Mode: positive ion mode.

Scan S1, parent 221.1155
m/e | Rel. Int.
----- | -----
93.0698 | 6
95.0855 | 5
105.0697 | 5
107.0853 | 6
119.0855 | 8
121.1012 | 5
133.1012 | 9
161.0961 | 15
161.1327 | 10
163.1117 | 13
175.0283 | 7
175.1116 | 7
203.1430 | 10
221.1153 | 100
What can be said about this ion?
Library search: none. Formula: undetermined. Fragments with one fitting formula: 161.1327 C12H17+, 133.1012 C10H13+, 121.1012 C9H13+, 119.0855 C9H11+, 107.0853 C8H11+, 105.0697 C8H9+, 95.0855 C7H11+, 93.0698 C7H9+. Observed at 8.8 min.

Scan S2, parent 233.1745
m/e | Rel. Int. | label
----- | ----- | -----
81.0701 | 4 | C6H9+ (C6H16O4 lost)
83.0856 | 9 | C6H11+ (C6H14O4 lost)
89.0597 | 4 | C4H9O2+ (C8H16O2 lost)
97.1012 | 47 | C7H13+ (C5H12O4 lost)
107.0604 | 2 | 
109.1012 | 82 | C8H13+ (C4H12O4 lost)
115.1117 | 22 | C7H15O+ (C5H10O3 lost)
127.1117 | 100 | C8H15O+ (C4H10O3 lost)
145.1221 | 2 | 
173.1328 | 2 | 
186.9358 | 3 | 
209.9518 | 6 | 
215.1425 | 2 | 
216.0966 | 2 | 
Identity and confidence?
Likely formula C12H24O4 ([M+H]+, ion C12H25O4+). (p = 0.86). Observed at 8.8 min.

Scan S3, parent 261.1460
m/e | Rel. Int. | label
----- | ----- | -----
81.0701 | 3 | 
95.0858 | 3 | 
116.9663 | 3 | 
119.0857 | 3 | 
139.9823 | 3 | 
145.1017 | 3 | 
203.1042 | 86 | C11H16NaO2+ (C3H6O lost)
215.0398 | 5 | 
215.0600 | 2 | 
233.0703 | 3 | 
238.0556 | 14 | 
238.1041 | 3 | 
243.1014 | 4 | 
261.1468 | 100 | precursor
Best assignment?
Likely formula C14H22O3 ([M+Na]+, ion C14H22NaO3+). (p = 0.75). Observed at 8.8 min.

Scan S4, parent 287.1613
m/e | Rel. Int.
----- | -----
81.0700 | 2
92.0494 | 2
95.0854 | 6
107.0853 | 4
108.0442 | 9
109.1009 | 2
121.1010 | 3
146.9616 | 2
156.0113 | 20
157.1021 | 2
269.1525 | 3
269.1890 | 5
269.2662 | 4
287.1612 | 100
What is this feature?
Tentative composition C16H24NaO3+. Observed at 9.0 min.

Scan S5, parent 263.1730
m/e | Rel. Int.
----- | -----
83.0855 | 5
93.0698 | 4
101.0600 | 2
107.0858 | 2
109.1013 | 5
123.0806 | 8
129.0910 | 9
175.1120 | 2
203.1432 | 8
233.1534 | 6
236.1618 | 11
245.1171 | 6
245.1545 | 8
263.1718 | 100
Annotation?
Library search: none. Formula: undetermined. Mass differences fit HCN to 236.1618. Fragments with one fitting formula: 109.1013 C8H13+, 107.0858 C8H11+, 101.0600 C5H9O2+, 93.0698 C7H9+, 83.0855 C6H11+. Observed at 9.0 min.

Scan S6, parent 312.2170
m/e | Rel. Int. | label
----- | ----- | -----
81.0700 | 10 | C6H9+
95.0856 | 11 | C7H11+
107.0856 | 10 | C8H11+
121.1012 | 16 | C9H13+ (C8H17NO4 lost)
133.1014 | 14 | C10H13+ (C7H17NO4 lost)
135.1167 | 10 | C10H15+ (C7H15NO4 lost)
165.0910 | 15 | C10H13O2+ (C7H17NO2 lost)
213.1640 | 13 | C16H21+ (CH9NO4 lost)
231.1747 | 13 | C16H23O+ (CH7NO3 lost)
241.1586 | 14 | C17H21O+ (H9NO3 lost)
259.1691 | 34 | C17H23O2+ (2 H2O + NH3 lost)
277.1796 | 38 | C17H25O3+ (H2O + NH3 lost)
294.2787 | 100 | 
295.1898 | 20 | C17H27O4+ (NH3 lost)
Identity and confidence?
Composition C17H30NO4+; not identified further. (p = 0.99). Observed at 9.1 min.

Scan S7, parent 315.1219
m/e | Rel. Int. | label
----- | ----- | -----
105.0336 | 18 | C7H5O+ benzoyl
149.0598 | 100 | C9H9O2+ (C9H10O3 lost)
Identity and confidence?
Likely Diethylene glycol dibenzoate, O=C(OCCOCCOC(=O)c1ccccc1)c1ccccc1 (C18H18O5, [M+H]+). (p = 0.81). Observed at 9.1 min.
Candidates for C18H18O5 [M+H]+, with the chance of each: Diethylene glycol dibenzoate, O=C(OCCOCCOC(=O)c1ccccc1)c1ccccc1, p=0.81; none of these, p=0.19

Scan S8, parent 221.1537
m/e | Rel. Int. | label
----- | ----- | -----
95.0855 | 17 | C7H11+ (C7H10O2 lost)
111.0806 | 24 | C7H11O+ (C7H10O lost)
119.0854 | 19 | C9H11+ (C5H10O2 lost)
133.1011 | 17 | C10H13+ (C4H8O2 lost)
147.1166 | 17 | C11H15+ (C3H6O2 lost)
149.0235 | 100 | 
161.1326 | 30 | C12H17+ (C2H4O2 lost)
163.1117 | 19 | C11H15O+ (C3H6O lost)
175.0282 | 22 | 
175.1481 | 16 | C13H19+ (CH2O2 lost)
179.1431 | 23 | C12H19O+ (C2H2O lost)
191.1433 | 19 | C13H19O+ (CH2O lost)
203.1433 | 31 | C14H19O+ (H2O lost)
221.1540 | 48 | precursor
Identity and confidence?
Composition C14H21O2+; not identified further. (p = 1.00). Observed at 9.1 min.

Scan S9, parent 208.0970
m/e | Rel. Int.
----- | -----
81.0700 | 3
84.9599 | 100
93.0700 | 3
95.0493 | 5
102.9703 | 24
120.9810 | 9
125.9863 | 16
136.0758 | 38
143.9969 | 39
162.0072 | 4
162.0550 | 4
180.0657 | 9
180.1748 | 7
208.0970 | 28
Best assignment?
Composition C11H14NO3+; not identified further. This scan alone may not settle the call. Much of the strong signal is not assigned to this ion. Observed at 9.1 min.

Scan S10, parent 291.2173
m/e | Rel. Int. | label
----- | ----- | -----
81.0701 | 30 | C6H9+
95.0856 | 9 | C7H11+ (C8H20O5 lost)
97.0650 | 20 | C6H9O+ (C9H22O4 lost)
99.0805 | 65 | C6H11O+ (C9H20O4 lost)
101.0961 | 12 | C6H13O+ (C9H18O4 lost)
109.1013 | 8 | C8H13+ (C7H18O5 lost)
115.0755 | 66 | C6H11O2+ (C9H20O3 lost)
117.0909 | 18 | C6H13O2+ (C9H18O3 lost)
157.1225 | 100 | C9H17O2+ (C6H14O3 lost)
199.1121 | 9 | 
255.1744 | 10 | 
261.1468 | 8 | 
273.1486 | 9 | 
273.1843 | 17 | 
Annotation?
Likely formula C15H30O5 ([M+H]+, ion C15H31O5+). (p = 0.83). Observed at 9.1 min.

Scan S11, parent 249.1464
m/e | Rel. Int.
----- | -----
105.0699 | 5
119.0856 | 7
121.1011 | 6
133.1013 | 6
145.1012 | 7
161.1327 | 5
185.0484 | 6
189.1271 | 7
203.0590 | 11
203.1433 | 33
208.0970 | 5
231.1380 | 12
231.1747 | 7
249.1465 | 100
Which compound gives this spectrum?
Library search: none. Formula: undetermined. Fragments with one fitting formula: 121.1011 C9H13+. Observed at 9.2 min.

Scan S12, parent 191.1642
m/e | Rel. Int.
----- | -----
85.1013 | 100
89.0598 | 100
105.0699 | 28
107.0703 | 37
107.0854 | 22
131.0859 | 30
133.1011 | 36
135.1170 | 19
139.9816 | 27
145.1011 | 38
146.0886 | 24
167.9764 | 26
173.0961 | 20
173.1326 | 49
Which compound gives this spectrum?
Likely formula C10H22O3 ([M+H]+, ion C10H23O3+). Observed at 9.3 min.

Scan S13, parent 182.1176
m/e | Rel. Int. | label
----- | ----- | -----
84.0446 | 11 | C4H6NO+ (C6H10O lost)
96.9718 | 3 | 
105.0334 | 2 | 
112.9668 | 19 | 
117.9455 | 3 | 
122.1047 | 2 | 
126.0550 | 100 | C6H8NO2+ (C4H8 lost)
130.9774 | 7 | 
135.9563 | 4 | 
139.9878 | 4 | 
140.9622 | 6 | 
158.9724 | 7 | 
164.0710 | 10 | 
182.1176 | 71 | precursor
Best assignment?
Likely formula C10H15NO2 ([M+H]+, ion C10H16NO2+). (p = 0.85). Observed at 9.3 min.

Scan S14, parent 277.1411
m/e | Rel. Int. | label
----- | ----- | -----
93.0699 | 5 | C7H9+ (C7H13NaO4 lost)
95.0857 | 6 | C7H11+ (C7H11NaO4 lost)
107.0855 | 5 | C8H11+ (C6H11NaO4 lost)
109.1014 | 4 | C8H13+ (C6H9NaO4 lost)
131.0856 | 11 | C10H11+ (C4H11NaO4 lost)
145.1014 | 7 | C11H13+ (C3H9NaO4 lost)
147.1169 | 5 | C11H15+ (C3H7NaO4 lost)
173.0964 | 6 | C12H13O+ (C2H9NaO3 lost)
191.1068 | 15 | C12H15O2+ (C2H7NaO2 lost)
236.1624 | 9 | 
241.1589 | 5 | 
250.1779 | 31 | 
259.1694 | 12 | 
277.1406 | 100 | precursor
Best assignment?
Composition C14H22NaO4+; not identified further. This ion alone may not settle the call. (p = 0.91). Observed at 9.4 min.

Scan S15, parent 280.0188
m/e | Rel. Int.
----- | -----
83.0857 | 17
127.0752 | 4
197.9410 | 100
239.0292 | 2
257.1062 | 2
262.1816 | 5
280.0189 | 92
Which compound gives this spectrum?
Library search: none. Candidate ion formulas, none certain: C13H11ClNO2S+ 0.53. If right, neutral C13H10ClNO2S, [M+H]+. Observed at 9.4 min.

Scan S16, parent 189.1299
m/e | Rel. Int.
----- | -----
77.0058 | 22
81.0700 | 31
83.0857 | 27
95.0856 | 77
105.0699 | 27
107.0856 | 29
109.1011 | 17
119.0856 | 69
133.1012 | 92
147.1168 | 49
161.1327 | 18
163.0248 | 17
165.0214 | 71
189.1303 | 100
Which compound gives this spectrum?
Composition C10H21OS+; not identified further. This scan alone may not settle the call. Observed at 9.5 min.

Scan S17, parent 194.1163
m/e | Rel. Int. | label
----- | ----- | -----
107.0491 | 4 | C7H7O+ (C4H9NO lost)
135.0441 | 52 | C8H7O2+ (C3H9N lost)
147.0749 | 7 | 
149.0599 | 1 | 
156.0803 | 10 | 
162.0798 | 2 | 
194.1176 | 100 | precursor
Which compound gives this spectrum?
Tentative composition C11H16NO2+. This scan alone may not settle the call. (p = 0.80). Observed at 9.5 min.

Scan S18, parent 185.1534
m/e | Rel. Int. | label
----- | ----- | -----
81.0701 | 23 | C6H9+ (C5H12O2 lost)
83.0857 | 55 | C6H11+ (C5H10O2 lost)
84.9598 | 100 | 
93.0699 | 34 | C7H9+ (C4H12O2 lost)
102.9702 | 21 | 
107.0856 | 40 | C8H11+ (C3H10O2 lost)
114.9563 | 27 | 
116.9719 | 43 | 
117.9798 | 59 | 
121.1012 | 29 | C9H13+ (C2H8O2 lost)
132.9668 | 22 | 
149.1326 | 77 | C11H17+ (2 H2O lost)
162.0074 | 31 | 
167.1431 | 25 | C11H19O+ (H2O lost)
Identity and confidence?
Likely formula C11H20O2 ([M+H]+, ion C11H21O2+). (p = 0.77). Observed at 9.6 min.

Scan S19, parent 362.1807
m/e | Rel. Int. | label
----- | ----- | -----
81.0701 | 4 | C6H9+
87.0442 | 14 | C4H7O2+
105.0332 | 3 | 
149.0595 | 11 | C9H9O2+
151.1120 | 2 | 
155.0704 | 100 | C8H11O3+
162.0913 | 13 | C10H12NO+
173.0811 | 12 | C8H13O4+ (C8H15NO4 lost)
259.1185 | 5 | C12H19O6+ (C4H9NO2 lost)
272.0601 | 5 | 
316.0479 | 4 | 
344.1881 | 3 | 
344.2584 | 12 | 
344.2955 | 4 | 
What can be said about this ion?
Tentatively CC1CC(=O)OC(C)CC(=O)OC(C)CC(=O)OC(C)CC(=O)O1 (C16H24O8, [M+NH4]+). (p = 0.53). Observed at 9.6 min.
Candidates for C16H24O8 [M+NH4]+, with the chance of each: CC1CC(=O)OC(C)CC(=O)OC(C)CC(=O)OC(C)CC(=O)O1, p=0.53; none of these, p=0.47

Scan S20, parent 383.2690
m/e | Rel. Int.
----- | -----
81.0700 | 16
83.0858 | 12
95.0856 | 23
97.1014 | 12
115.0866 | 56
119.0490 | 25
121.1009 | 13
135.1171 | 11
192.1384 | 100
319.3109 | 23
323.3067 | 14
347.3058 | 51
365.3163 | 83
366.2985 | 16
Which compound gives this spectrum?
Possibly a dimer of the ion at 192.1384. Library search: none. Formula: undetermined. Fragments with one fitting formula: 135.1171 C10H15+, 121.1009 C9H13+, 115.0866 C5H11N2O+, 97.1014 C7H13+, 95.0856 C7H11+, 83.0858 C6H11+, 81.0700 C6H9+. Observed at 9.7 min.

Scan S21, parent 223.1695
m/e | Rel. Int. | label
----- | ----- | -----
95.0855 | 15 | C7H11+ (C7H12O2 lost)
107.0856 | 15 | C8H11+ (C6H12O2 lost)
133.1012 | 15 | C10H13+ (C4H10O2 lost)
145.1013 | 17 | C11H13+ (C3H10O2 lost)
163.0577 | 29 | 
163.1482 | 21 | C12H19+ (C2H4O2 lost)
172.1248 | 16 | C13H16+•
177.0734 | 50 | 
186.0903 | 15 | 
187.1481 | 17 | C14H19+ (2 H2O lost)
190.0810 | 17 | 
205.1043 | 15 | 
205.1588 | 75 | C14H21O+ (H2O lost)
223.1693 | 100 | precursor
Annotation?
Likely formula C14H22O2 ([M+H]+, ion C14H23O2+). (p = 0.84). Observed at 9.7 min.

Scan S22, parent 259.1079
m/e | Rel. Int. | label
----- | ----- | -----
95.0856 | 1 | C7H11+ (C7H4N2O3 lost)
109.1009 | 1 | 
175.1480 | 1 | 
203.0451 | 3 | C10H7N2O3+ (C4H8 lost)
215.0451 | 4 | C11H7N2O3+ (C3H8 lost)
215.1277 | 1 | 
216.0532 | 13 | C11H8N2O3+•
227.0810 | 1 | C13H11N2O2+ (CH4O lost)
228.1963 | 1 | 
229.0610 | 4 | C12H9N2O3+ (C2H6 lost)
242.0761 | 1 | 
243.0764 | 13 | C13H11N2O3+ (CH4 lost)
244.0841 | 3 | C13H12N2O3+•
259.1077 | 100 | precursor
Identity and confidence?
Tentative composition C14H15N2O3+. (p = 0.66). Observed at 9.7 min.

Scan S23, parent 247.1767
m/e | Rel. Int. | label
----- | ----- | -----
81.0700 | 5 | C6H9+ (C7H15N2NaO lost)
95.0855 | 6 | C7H11+ (C6H13N2NaO lost)
105.0699 | 9 | C8H9+ (C5H15N2NaO lost)
119.0855 | 9 | C9H11+ (C4H13N2NaO lost)
124.0871 | 5 | 
145.1012 | 100 | C11H13+ (C2H11N2NaO lost)
159.1169 | 18 | C12H15+ (CH9N2NaO lost)
171.0806 | 8 | 
187.1482 | 71 | 
201.1640 | 11 | 
205.1584 | 5 | 
229.1585 | 11 | 
230.1123 | 11 | 
247.1783 | 100 | precursor
What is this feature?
Tentative composition C13H24N2NaO+. This ion alone may not settle the call. (p = 0.87). Observed at 9.7 min.

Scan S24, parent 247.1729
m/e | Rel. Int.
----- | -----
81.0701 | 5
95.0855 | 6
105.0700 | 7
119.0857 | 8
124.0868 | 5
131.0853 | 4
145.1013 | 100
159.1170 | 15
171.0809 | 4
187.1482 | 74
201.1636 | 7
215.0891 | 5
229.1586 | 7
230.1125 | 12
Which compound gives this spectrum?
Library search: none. Formula: undetermined. Observed at 9.7 min.

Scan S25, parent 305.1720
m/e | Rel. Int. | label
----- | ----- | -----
85.0649 | 5 | C5H9O+
95.0855 | 5 | C7H11+
109.1011 | 4 | C8H13+ (C8H13NaO4 lost)
119.0856 | 4 | C9H11+ (C7H15NaO4 lost)
135.1169 | 4 | C10H15+ (C6H11NaO4 lost)
217.1587 | 5 | C15H21O+ (CH5NaO3 lost)
223.0561 | 7 | 
227.1793 | 5 | 
241.1957 | 5 | 
259.2061 | 6 | 
269.1903 | 7 | 
287.1284 | 4 | 
287.2000 | 15 | 
305.1723 | 100 | precursor
What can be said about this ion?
Likely formula C16H26O4 ([M+Na]+, ion C16H26NaO4+). (p = 0.93). Observed at 9.8 min.

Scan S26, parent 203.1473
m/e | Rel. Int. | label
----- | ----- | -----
81.0700 | 22 | C6H9+ (C5H14OS lost)
83.0857 | 47 | C6H11+ (C5H12OS lost)
93.0699 | 21 | C7H9+ (C4H14OS lost)
95.0856 | 31 | C7H11+ (C4H12OS lost)
97.1013 | 28 | C7H13+ (C4H10OS lost)
105.0700 | 33 | 
107.0854 | 22 | C8H11+ (C3H12OS lost)
109.1013 | 28 | C8H13+ (C3H10OS lost)
119.0857 | 28 | 
133.1012 | 29 | 
147.1169 | 56 | 
149.1326 | 39 | C11H17+ (H6OS lost)
161.1327 | 21 | 
203.1458 | 100 | precursor
Best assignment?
Tentative composition C11H23OS+. This scan alone may not settle the call. (p = 0.84). Observed at 9.9 min.

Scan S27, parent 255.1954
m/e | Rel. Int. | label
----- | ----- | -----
81.0701 | 19 | C6H9+ (C9H18O3 lost)
95.0855 | 27 | C7H11+ (C8H16O3 lost)
107.0855 | 27 | C8H11+ (C7H16O3 lost)
109.1013 | 24 | C8H13+ (C7H14O3 lost)
121.1014 | 20 | C9H13+ (C6H14O3 lost)
133.1012 | 20 | C10H13+ (C5H14O3 lost)
135.1167 | 41 | C10H15+ (C5H12O3 lost)
149.1327 | 29 | C11H17+ (C4H10O3 lost)
177.1273 | 30 | C12H17O+ (C3H10O2 lost)
195.0805 | 100 | 
195.1380 | 61 | C12H19O2+ (C3H8O lost)
223.0577 | 39 | 
237.1846 | 22 | C15H25O2+ (H2O lost)
238.0808 | 22 | 
What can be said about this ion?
Composition C15H27O3+; not identified further. (p = 1.00). Observed at 9.9 min.

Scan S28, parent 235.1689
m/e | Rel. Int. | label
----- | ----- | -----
107.0855 | 21 | C8H11+ (C7H12O2 lost)
119.0856 | 22 | C9H11+ (C6H12O2 lost)
121.1012 | 23 | C9H13+ (C6H10O2 lost)
133.1012 | 34 | C10H13+ (C5H10O2 lost)
149.0421 | 55 | 
159.1169 | 22 | C12H15+ (C3H8O2 lost)
161.0421 | 82 | 
175.0578 | 63 | 
175.1118 | 23 | C12H15O+ (C3H8O lost)
175.1483 | 34 | C13H19+ (C2H4O2 lost)
179.0704 | 86 | 
199.1483 | 20 | C15H19+ (2 H2O lost)
217.1590 | 69 | C15H21O+ (H2O lost)
235.1689 | 100 | precursor
Which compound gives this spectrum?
Composition C15H23O2+; not identified further. (p = 1.00). Observed at 9.9 min.

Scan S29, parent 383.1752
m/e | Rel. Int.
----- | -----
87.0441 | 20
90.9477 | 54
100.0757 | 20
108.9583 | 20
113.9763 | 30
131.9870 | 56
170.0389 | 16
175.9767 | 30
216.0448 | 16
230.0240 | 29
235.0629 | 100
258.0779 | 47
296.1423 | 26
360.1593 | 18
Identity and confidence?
Likely iron adduct ion: FeC16H31N4O3+. (p = 0.77). Observed at 9.9 min.
